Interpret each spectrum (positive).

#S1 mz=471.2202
strong (>30%): 333.0791 [C11H18NaO10+ (loss of C10H18)] 335.0948 [C11H20NaO10+ (loss of C10H16)] 471.2193 [precursor]
weak (<5%): 247.7460 463.5180
Annotation?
Likely formula C21H36O10 ([M+Na]+, ion C21H36NaO10+). RT 319 s.
Possible structures for C21H36O10 [M+Na]+ (probability): Linalyl beta-vicianoside, C=CC(C)(CCC=C(C)C)OC1OC(COC2OCC(O)C(O)C2O)C(O)C(O)C1O, p=0.30; C=CC(C)(CCC=C(C)C)OC1OC(COC2OC(CO)C(O)C2O)C(O)C(O)C1O, p=0.21; CC(C)=CCCC(C)=CCOC1OC(COC2OC(CO)C(O)C2O)C(O)C(O)C1O, p=0.09; C=CC(C)(CCC=C(C)C)OC1OC(COC2OCC(O)(CO)C2O)C(O)C(O)C1O, p=0.06; not listed, p=0.34

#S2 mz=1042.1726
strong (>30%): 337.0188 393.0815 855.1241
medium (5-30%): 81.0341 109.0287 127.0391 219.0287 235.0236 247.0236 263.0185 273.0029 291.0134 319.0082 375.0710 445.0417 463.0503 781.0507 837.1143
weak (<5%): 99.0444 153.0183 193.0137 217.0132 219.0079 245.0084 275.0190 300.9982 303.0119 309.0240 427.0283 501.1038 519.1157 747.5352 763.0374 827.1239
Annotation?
Fragments with one fitting formula: 109.0287 C6H5O2+, 81.0341 C5H5O+. RT 322 s.

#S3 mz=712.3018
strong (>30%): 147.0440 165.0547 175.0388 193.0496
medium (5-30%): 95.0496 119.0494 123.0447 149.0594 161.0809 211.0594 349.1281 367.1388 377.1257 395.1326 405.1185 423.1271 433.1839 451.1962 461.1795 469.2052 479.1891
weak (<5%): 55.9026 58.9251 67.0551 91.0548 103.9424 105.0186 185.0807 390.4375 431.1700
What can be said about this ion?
Fragments with one fitting formula: 123.0447 C7H7O2+, 95.0496 C6H7O+. RT 325 s.

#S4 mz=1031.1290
strong (>30%): 153.0182 [C7H5O4+] 861.1124
medium (5-30%): 154.0215 277.0350 [C13H9O7+] 303.0139 324.9964 559.1055 787.0395 844.1628
weak (<5%): 81.0342 109.0284 127.0394 132.8315 261.2754 272.9235 321.0255 365.6753 542.2438
Which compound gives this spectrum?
Best ion formula, uncertain: C45H36NaO27+. Class: Tannins. This ion alone may not settle the call. RT 340 s.

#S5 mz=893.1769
strong (>30%): 81.0341 [C5H5O+] 109.0287 [C6H5O2+] 235.0234 [C11H7O6+] 319.0083 375.0716 [C18H15O9+] 393.0815 [C18H17O10+]
medium (5-30%): 69.0343 [C4H5O+] 127.0391 219.0290 [C11H7O5+] 245.0075 247.0230 [C12H7O6+] 263.0182 [C12H7O7+] 273.0025 275.0188 [C13H7O7+] 291.0127 [C13H7O8+] 300.9985 347.0765 [C17H15O8+] 519.1138 [C24H23O13+] 747.5366 893.1743 [precursor]
weak (<5%): 63.9226 69.9159 99.0446 [C5H7O2+] 112.9664 191.0344 501.1015 [C24H21O12+] 572.7447 741.2664 778.6324
Best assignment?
Best ion formula, uncertain: C42H37O22+. RT 342 s.

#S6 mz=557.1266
strong (>30%): 557.1266 [precursor]
medium (5-30%): 255.0843 [C10H16NaO6+] 324.0223 325.0313 [C15H10NaO7+]
weak (<5%): 124.0078 175.8809 231.7973 231.9638 336.7525
Annotation?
[M+Na]+ of C25H26O13; a weak lead is Parthenosin, CCCCOC(=O)C1OC(Oc2c(-c3ccc(O)c(O)c3)oc3cc(O)cc(O)c3c2=O)C(O)C(O)C1O or something close to it. Class: Flavonoids. This ion alone may not settle the call. RT 346 s.

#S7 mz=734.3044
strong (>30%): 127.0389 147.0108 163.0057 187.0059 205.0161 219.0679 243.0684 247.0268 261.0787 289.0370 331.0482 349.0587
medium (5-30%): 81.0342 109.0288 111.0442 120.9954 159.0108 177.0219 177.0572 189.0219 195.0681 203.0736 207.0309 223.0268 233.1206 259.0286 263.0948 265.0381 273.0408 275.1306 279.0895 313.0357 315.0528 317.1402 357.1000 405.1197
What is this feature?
Formula candidates: C33H52NO15S+ 0.67. Assuming C33H52NO15S+: peaks explained: 357.1000 C16H21O7S+, 349.0587 C13H17O9S+, 331.0482 C13H15O8S+, 317.1402 C18H21O5+, 315.0528 C13H15O7S+, 313.0357 C16H9O7+, 289.0370 C11H13O7S+, 279.0895 C11H19O6S+, 275.1306 C13H23O4S+, 273.0408 C14H9O6+, 265.0381 C9H13O7S+, 263.0948 C11H19O5S+, 261.0787 C11H17O5S+, 247.0268 C9H11O6S+, 243.0684 C11H15O4S+, 233.1206 C11H21O3S+, 223.0268 C7H11O6S+, 203.0736 C9H15O3S+, 189.0219 C7H9O4S+, 187.0059 C7H7O4S+, 177.0219 C6H9O4S+, 163.0057 C5H7O4S+, 159.0108 C6H7O3S+, 147.0108 C5H7O3S+, 120.9954 C3H5O3S+, 111.0442 C6H7O2+, 109.0288 C6H5O2+, 81.0342 C5H5O+. RT 348 s.

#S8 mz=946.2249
strong (>30%): 81.0340 [C5H5O+] 109.0288 [C6H5O2+] 219.0289 [C11H7O5+] 235.0235 [C11H7O6+] 273.0031 291.0135 [C13H7O8+] 319.0084 375.0706 [C18H15O9+] 393.0816 [C18H17O10+] 837.1154
medium (5-30%): 69.0342 [C4H5O+] 127.0397 245.0074 247.0240 [C12H7O6+] 258.2168 263.0182 [C12H7O7+] 275.0182 [C13H7O7+] 288.9980 301.0004 303.0114 399.0322 407.9099 427.0279 [C20H11O11+] 445.0387 [C20H13O12+] 519.1133 [C24H23O13+] 632.7021 640.4047 692.2922 747.5057 763.0380 768.1408 [C35H30NO19+ (loss of C7H14O5)] 819.1144 [C34H29NO23+•] 893.1741 [C42H37O22+ (loss of 2 H2O + NH3)] 911.1873 [C42H39O23+ (loss of H2O + NH3)]
weak (<5%): 104.9537 155.1607
Which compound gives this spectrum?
Best ion formula, uncertain: C42H44NO24+. RT 364 s.

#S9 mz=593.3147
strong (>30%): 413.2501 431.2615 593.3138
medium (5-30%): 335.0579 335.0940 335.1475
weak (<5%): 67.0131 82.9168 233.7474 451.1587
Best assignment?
Precursor loses C6H10O5 to 431.2615, C6H12O6 to 413.2501. RT 387 s.

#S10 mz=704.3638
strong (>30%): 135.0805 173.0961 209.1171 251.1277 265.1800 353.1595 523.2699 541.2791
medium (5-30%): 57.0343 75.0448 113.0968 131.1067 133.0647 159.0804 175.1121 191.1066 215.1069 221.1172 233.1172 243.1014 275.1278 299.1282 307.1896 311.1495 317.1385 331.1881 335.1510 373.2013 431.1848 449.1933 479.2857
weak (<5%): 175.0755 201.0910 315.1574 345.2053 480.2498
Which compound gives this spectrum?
Formula candidates: C37H54NO12+ 0.56. If right, neutral C37H50O12, [M+NH4]+. Assuming C37H54NO12+: main product ions: 541.2791 C31H41O8+, 523.2699 C31H39O7+, 479.2857 C23H43O10+, 373.2013 C22H29O5+, 353.1595 C18H25O7+, 345.2053 C21H29O4+, 335.1510 C18H23O6+, 317.1385 C18H21O5+, 311.1495 C16H23O6+, 307.1896 C18H27O4+, 299.1282 C18H19O4+, 275.1278 C16H19O4+, 265.1800 C16H25O3+, 251.1277 C14H19O4+, 243.1014 C15H15O3+, 233.1172 C14H17O3+, 221.1172 C13H17O3+, 215.1069 C14H15O2+, 209.1171 C12H17O3+, 201.0910 C13H13O2+, 191.1066 C12H15O2+, 175.1121 C12H15O+, 175.0755 C11H11O2+, 173.0961 C12H13O+, 159.0804 C11H11O+, 135.0805 C9H11O+, 133.0647 C9H9O+, 131.1067 C7H15O2+, 113.0968 C7H13O+, 75.0448 C3H7O2+, 57.0343 C3H5O+. RT 436 s.

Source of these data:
Sample origin: Arctostaphylos uva-ursi
Mass spectrometer: Orbitrap Fusion
Study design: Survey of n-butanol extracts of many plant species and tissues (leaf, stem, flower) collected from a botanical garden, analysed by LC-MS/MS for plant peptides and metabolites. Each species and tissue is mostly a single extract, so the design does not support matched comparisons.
Material: leaf
Setting: botanical garden, adult live plants
Title: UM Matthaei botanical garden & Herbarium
Tags: Plant peptides
